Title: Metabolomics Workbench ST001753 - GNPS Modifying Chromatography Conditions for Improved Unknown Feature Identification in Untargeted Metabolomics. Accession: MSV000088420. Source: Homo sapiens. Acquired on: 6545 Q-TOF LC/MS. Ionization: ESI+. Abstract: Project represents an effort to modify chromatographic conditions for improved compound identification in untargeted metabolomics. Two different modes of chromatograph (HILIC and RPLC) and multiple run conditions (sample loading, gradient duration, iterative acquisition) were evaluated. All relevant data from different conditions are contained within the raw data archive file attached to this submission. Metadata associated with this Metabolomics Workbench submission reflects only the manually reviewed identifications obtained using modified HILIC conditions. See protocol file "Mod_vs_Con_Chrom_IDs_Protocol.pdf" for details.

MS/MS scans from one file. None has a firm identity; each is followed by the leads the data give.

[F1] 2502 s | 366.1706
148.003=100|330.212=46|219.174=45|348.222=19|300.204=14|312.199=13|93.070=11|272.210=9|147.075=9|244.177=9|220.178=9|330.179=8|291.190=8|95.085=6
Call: Best ion formula, uncertain: C17H29NNaO4S+. Confidence 0.75.
Peaks: 219.174 C15H23O+; 95.085 C7H11+; 93.070 C7H9+

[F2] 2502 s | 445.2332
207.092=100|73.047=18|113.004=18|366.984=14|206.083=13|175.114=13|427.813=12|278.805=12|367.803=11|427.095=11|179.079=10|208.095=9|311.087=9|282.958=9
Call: Best ion formula, uncertain: C25H29N6O2+. Confidence 0.57.
Candidates for C25H28N6O2 [M+H]+, with the chance of each: 0.20 CCCc1nc(C(C)(C)O)c(C(C)=O)n1Cc1ccc(-c2ccccc2-c2nn[nH]n2)cc1; 0.80 other
Peaks: 207.092 C14H11N2+; 206.083 C14H10N2+•; 179.079 C7H9N5O+•

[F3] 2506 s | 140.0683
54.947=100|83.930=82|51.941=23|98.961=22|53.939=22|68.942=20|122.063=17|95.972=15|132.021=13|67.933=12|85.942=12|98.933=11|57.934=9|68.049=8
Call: Reads as inorganic or metal-containing ion. Confidence 0.80.

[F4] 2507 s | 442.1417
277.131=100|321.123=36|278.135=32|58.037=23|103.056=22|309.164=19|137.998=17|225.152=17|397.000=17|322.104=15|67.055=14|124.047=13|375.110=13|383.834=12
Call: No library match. Formula: undetermined. Low-mass fragments fit 67.055 C5H7+.

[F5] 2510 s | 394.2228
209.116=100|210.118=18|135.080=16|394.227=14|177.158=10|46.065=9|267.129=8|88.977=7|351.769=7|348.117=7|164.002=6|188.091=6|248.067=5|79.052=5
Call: Best ion formula, uncertain: C21H32NO6+. Confidence 0.74.
Peaks: 209.116 C12H17O3+; 188.091 C8H14NO4+; 135.080 C9H11O+; 46.065 C2H8N+

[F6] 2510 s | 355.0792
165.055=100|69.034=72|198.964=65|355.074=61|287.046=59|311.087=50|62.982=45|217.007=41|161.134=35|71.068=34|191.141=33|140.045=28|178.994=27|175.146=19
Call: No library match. Formula: undetermined. Low-mass fragments fit 140.045 C5H6N3O2+, 69.034 C4H5O+.

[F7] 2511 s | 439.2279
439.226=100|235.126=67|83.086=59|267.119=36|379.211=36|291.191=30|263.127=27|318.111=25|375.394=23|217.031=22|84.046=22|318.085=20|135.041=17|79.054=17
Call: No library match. Formula: undetermined. Low-mass fragments fit 83.086 C6H11+, 79.054 C6H7+.

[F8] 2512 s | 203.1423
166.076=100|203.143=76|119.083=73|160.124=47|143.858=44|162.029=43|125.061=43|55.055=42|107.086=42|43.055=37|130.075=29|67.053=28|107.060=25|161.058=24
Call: Best ion formula, uncertain: C14H19O+. Much of the strong signal is not assigned to this ion.
